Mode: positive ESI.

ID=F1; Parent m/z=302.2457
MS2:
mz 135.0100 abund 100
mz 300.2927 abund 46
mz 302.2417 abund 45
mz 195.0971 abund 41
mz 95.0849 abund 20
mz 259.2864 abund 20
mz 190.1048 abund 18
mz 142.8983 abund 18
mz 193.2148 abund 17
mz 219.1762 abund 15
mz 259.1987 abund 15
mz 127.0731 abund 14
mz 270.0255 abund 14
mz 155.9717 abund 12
Ion formula C18H33NNaO+; adduct and structure open. This ion alone may not settle the call. Much of the strong signal is not assigned to this ion. tR 6.8 min.

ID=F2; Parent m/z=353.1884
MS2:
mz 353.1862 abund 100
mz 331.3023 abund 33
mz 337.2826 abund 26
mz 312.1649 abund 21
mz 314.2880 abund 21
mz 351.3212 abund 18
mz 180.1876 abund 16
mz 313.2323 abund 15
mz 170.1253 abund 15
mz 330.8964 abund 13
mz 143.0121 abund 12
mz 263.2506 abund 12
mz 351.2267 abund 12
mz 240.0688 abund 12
Best ion formula, uncertain: C21H25N2O3+. A better scan would help confirm this. Much of the strong signal is not assigned to this ion. tR 6.8 min.

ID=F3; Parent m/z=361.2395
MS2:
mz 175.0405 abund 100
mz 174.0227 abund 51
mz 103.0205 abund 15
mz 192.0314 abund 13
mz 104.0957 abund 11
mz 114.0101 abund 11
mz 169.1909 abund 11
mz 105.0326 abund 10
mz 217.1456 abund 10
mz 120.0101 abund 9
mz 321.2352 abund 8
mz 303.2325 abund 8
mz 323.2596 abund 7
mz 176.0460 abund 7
Best ion formula, uncertain: C22H33O4+. A better scan would help confirm this. tR 6.8 min.

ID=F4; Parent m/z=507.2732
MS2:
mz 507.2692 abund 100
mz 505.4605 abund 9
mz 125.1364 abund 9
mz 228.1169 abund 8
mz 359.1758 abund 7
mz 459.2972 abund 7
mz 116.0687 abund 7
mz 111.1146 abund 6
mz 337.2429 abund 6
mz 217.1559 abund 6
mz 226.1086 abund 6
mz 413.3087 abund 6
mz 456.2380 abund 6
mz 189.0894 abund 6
Best ion formula, uncertain: C29H40NaO6+. This ion alone may not settle the call. tR 6.8 min.

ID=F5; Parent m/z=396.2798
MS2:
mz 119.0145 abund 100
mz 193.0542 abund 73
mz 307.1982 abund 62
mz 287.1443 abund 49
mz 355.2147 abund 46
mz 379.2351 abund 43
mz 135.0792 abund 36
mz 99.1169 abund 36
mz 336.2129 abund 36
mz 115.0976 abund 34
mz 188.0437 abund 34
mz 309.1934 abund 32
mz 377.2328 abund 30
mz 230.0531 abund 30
Fragments with one fitting formula: 99.1169 C7H15+. tR 6.8 min.

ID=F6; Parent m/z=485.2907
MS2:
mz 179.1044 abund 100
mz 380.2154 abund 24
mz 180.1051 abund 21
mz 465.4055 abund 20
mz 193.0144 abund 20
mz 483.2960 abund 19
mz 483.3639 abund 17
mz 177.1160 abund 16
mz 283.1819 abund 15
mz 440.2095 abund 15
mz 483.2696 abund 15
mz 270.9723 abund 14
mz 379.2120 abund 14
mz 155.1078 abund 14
Best ion formula, uncertain: C29H41O6+. A better scan would help confirm this. Much of the strong signal is not assigned to this ion. tR 6.8 min.

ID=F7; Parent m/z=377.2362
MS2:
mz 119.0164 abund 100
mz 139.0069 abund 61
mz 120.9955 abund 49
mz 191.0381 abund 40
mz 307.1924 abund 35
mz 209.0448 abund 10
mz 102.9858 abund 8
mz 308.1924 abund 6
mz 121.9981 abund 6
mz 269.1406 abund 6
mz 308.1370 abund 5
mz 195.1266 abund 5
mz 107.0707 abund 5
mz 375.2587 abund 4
Ion C19H37O5S+, likely [M+H]+ of C19H36O5S; structure open. tR 6.9 min.
Peak assignments: m/z 102.9858 C3H3O2S+; m/z 107.0707 C4H11O3+; m/z 119.0164 C4H7O2S+; m/z 120.9955 C3H5O3S+; m/z 139.0069 C3H7O4S+; m/z 191.0381 C7H11O4S+; m/z 269.1406 C11H25O5S+; m/z 307.1924 C15H31O4S+ (C4H6O lost)

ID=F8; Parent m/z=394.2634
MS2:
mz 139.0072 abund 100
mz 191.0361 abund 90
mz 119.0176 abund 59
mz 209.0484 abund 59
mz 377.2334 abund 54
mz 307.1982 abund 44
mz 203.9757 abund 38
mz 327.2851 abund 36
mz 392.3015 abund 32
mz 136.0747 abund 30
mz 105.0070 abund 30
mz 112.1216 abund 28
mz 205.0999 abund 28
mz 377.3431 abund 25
Best ion formula, uncertain: C19H40NO5S+. This ion alone may not settle the call. tR 6.9 min.

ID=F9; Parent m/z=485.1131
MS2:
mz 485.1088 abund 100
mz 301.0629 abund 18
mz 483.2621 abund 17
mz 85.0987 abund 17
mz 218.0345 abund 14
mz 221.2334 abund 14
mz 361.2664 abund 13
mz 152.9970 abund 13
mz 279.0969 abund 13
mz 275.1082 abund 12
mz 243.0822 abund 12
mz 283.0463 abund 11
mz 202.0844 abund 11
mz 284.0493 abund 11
Best ion formula, uncertain: C23H21F3N2NaO3S+. This ion alone may not settle the call. tR 6.9 min.

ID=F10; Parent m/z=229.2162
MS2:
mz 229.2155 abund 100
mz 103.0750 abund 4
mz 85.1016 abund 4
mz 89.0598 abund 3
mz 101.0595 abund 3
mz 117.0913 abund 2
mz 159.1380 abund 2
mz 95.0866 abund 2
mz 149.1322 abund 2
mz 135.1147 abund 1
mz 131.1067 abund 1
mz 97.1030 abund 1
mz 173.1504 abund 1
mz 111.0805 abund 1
Likely the lipid FA 14:0 (C14H28O2, [M+H]+). tR 6.9 min.
Peak assignments: m/z 85.1016 C6H13+; m/z 101.0595 C5H9O2+; m/z 103.0750 C5H11O2+; m/z 111.0805 C7H11O+; m/z 117.0913 C6H13O2+; m/z 131.1067 C7H15O2+ (C7H14 lost); m/z 149.1322 C11H17+ (C3H12O2 lost); m/z 159.1380 C9H19O2+ (C5H10 lost); m/z 229.2155 C14H29O2+ precursor

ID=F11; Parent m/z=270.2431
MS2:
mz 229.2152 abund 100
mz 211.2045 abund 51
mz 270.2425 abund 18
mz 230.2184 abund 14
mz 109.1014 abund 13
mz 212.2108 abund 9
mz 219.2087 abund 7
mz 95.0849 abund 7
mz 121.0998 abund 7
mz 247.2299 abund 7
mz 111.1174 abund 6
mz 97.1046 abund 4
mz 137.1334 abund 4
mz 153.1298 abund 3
Best ion formula, uncertain: C16H32NO2+. tR 6.9 min.
Peak assignments: m/z 95.0849 C7H11+; m/z 109.1014 C8H13+; m/z 111.1174 C8H15+; m/z 211.2045 C14H27O+ (C2H5NO lost); m/z 229.2152 C14H29O2+ (C2H3N lost); m/z 270.2425 C16H32NO2+ precursor

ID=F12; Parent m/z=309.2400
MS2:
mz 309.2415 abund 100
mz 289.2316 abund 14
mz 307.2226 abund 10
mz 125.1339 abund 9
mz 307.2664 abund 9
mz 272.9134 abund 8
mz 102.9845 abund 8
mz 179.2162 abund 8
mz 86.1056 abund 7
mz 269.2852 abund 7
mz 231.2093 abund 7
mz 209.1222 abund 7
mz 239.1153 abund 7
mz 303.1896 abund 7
Best ion formula, uncertain: C17H34NaO3+. This ion alone may not settle the call. tR 6.9 min.

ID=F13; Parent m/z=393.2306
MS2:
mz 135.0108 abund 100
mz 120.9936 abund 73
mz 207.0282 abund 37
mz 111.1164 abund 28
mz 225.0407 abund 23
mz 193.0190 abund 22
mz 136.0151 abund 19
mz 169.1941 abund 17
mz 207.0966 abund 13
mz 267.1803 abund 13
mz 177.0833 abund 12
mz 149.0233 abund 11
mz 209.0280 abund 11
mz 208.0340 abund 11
Fragments with one fitting formula: 169.1941 C12H25+, 111.1164 C8H15+. tR 7.0 min.

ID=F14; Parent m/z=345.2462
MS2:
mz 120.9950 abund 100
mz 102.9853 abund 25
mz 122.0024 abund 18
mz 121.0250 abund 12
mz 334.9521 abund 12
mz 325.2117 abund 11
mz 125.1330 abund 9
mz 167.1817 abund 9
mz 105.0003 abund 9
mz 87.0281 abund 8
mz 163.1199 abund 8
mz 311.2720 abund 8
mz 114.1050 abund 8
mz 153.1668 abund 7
Best ion formula, uncertain: C19H37O3S+. tR 7.0 min.
Peak assignments: m/z 102.9853 C3H3O2S+; m/z 105.0003 C3H5O2S+; m/z 120.9950 C3H5O3S+; m/z 125.1330 C9H17+
Ranked candidates for C19H36O3S [M+H]+: octyl 3-octoxy-3-sulfanylidenepropanoate, CCCCCCCCOC(=O)CC(=S)OCCCCCCCC: 0.13; something else: 0.87

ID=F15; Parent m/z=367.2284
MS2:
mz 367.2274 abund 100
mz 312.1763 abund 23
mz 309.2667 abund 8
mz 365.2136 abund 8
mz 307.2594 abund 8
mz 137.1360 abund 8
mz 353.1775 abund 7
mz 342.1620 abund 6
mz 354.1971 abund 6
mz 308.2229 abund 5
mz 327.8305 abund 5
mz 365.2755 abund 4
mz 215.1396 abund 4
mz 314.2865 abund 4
Best ion formula, uncertain: C24H31O3+. A better scan would help confirm this. tR 7.0 min.

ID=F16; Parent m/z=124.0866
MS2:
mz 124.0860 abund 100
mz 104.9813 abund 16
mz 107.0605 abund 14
Ion formula C6H10N3+; adduct and structure open. A better scan would help confirm this. tR 7.0 min.

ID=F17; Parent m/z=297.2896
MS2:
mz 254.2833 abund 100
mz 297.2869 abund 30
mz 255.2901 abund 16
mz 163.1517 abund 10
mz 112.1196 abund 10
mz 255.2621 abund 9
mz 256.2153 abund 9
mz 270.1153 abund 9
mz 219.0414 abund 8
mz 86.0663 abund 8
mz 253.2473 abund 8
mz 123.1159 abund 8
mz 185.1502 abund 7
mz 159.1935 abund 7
Best ion formula, uncertain: C18H37N2O+. A better scan would help confirm this. tR 7.0 min.
Peak assignments: m/z 123.1159 C9H15+; m/z 254.2833 C17H36N+ (HNCO lost); m/z 297.2869 C18H37N2O+ precursor

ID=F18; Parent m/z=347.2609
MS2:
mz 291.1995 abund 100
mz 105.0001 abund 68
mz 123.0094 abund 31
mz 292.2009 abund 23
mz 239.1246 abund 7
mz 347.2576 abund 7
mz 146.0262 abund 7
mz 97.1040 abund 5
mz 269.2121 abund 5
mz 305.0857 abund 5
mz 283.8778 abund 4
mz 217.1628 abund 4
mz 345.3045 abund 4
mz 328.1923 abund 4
Best ion formula, uncertain: C19H39O3S+. A better scan would help confirm this. tR 7.0 min.
Peak assignments: m/z 105.0001 C3H5O2S+; m/z 269.2121 C16H29O3+ (C3H10S lost); m/z 291.1995 C15H31O3S+ (C4H8 lost); m/z 347.2576 C19H39O3S+ precursor

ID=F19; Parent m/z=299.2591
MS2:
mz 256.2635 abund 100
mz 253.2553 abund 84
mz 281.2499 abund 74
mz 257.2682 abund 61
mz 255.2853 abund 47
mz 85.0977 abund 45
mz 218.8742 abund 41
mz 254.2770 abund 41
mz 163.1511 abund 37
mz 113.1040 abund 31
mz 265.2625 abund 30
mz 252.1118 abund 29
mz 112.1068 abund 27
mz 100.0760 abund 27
Ion C18H35O3+, likely [M+H]+ of C18H34O3; structure open. Much of the strong signal is not assigned to this ion. tR 7.0 min.

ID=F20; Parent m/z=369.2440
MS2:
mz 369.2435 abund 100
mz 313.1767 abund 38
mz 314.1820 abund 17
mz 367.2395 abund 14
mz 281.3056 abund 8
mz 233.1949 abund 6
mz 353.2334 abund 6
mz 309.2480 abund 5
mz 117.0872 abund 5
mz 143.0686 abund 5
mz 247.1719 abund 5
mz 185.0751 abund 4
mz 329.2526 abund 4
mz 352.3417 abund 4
Best ion formula, uncertain: C19H38NaO3S+. This ion alone may not settle the call. tR 7.0 min.

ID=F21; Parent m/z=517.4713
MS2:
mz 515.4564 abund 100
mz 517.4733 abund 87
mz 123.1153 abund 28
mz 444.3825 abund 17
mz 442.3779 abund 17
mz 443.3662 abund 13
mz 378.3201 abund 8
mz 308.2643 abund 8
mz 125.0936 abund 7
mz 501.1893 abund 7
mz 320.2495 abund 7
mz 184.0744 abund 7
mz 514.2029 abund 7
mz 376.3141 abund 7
Ranked ion formulas (unconfirmed): C33H61N2O2+ (score 0.13, explains 35%). tR 7.1 min.

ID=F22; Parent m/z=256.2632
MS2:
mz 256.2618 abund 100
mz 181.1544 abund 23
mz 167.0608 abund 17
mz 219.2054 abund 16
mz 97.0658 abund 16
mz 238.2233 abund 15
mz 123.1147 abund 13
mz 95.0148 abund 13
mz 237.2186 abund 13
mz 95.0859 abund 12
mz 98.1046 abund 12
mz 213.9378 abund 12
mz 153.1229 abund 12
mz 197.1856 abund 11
Best ion formula, uncertain: C16H34NO+. A better scan would help confirm this. Much of the strong signal is not assigned to this ion. tR 7.1 min.

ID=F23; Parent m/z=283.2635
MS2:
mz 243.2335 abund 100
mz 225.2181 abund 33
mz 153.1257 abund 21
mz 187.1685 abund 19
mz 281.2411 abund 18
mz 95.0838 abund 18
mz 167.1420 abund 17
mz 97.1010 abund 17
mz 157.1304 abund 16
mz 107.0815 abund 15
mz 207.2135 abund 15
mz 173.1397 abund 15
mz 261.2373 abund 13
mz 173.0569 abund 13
Ion C18H35O2+, likely [M+H]+ of C18H34O2; structure open. tR 7.1 min.

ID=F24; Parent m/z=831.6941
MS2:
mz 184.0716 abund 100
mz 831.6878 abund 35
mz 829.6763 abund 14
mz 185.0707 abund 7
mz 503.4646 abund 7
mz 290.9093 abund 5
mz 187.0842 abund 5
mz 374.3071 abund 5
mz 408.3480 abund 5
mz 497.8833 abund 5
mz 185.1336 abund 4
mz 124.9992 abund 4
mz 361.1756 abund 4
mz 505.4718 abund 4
Best ion formula, uncertain: C47H96N2O7P+. tR 7.1 min.
Peak assignments: m/z 124.9992 C2H6O4P+; m/z 184.0716 C9H12O4+•; m/z 185.0707 C11H9N2O+; m/z 185.1336 C14H17+; m/z 187.0842 C4H16N2O4P+; m/z 374.3071 C24H40NO2+; m/z 408.3480 C25H46NO3+; m/z 831.6878 C47H96N2O7P+ precursor

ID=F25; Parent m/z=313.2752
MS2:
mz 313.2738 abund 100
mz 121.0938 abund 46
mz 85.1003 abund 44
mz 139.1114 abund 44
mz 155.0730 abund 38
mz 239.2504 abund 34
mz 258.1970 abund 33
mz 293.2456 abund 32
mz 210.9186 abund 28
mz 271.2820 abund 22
Best ion formula, uncertain: C19H37O3+. A better scan would help confirm this. tR 7.2 min.

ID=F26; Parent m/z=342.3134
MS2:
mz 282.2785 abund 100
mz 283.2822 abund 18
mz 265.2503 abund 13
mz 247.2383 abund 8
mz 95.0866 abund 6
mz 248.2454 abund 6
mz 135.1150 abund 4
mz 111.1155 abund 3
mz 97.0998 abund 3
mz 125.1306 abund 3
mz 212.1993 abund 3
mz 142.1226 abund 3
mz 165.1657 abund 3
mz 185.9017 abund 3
Fragments with one fitting formula: 95.0866 C7H11+. Ranked ion formulas (unconfirmed): C19H40N3O2+ (score 0.08, explains 55%). tR 7.2 min.

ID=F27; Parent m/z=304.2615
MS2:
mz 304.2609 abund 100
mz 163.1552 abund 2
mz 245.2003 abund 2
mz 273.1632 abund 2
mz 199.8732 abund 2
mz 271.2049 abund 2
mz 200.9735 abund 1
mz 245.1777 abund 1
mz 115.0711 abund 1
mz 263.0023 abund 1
Ion formula C18H35NNaO+; adduct and structure open. This ion alone may not settle the call. tR 7.2 min.

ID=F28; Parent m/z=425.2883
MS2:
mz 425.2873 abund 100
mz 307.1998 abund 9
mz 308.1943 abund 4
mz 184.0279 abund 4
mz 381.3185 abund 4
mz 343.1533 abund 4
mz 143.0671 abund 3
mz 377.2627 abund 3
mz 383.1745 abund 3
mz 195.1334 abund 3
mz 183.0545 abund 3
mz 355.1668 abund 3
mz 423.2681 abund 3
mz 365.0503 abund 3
Best ion formula, uncertain: C22H42NaO6+. This ion alone may not settle the call. tR 7.2 min.

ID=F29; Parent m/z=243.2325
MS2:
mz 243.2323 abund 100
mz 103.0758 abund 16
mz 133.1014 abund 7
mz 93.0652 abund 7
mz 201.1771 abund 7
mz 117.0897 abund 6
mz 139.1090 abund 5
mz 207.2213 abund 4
Ion C15H31O2+, likely [M+H]+ of C15H30O2; structure open. tR 7.2 min.

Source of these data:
Species: Homo sapiens
MS platform: maXis
Preparation in this study: Saliva extracted with methanol-water (4:1); reverse-phase C18 LC-MS/MS, positive electrospray ionisation, maXis QTOF; features processed with MZmine2 and GNPS.
Study design: Saliva from children with severe dental caries and caries-free children was profiled by untargeted LC-MS/MS to check whether small-molecule profiles differ with oral health status. The results were compared with biosynthetic gene clusters predicted from oral metagenomes.
This injection: material: saliva; dentition stage: Mixed; method: C18 reverse phase, ESI positive, maXis; extract: methanol-water (4:1); clinical group: healthy, caries free
Data set: Children Saliva
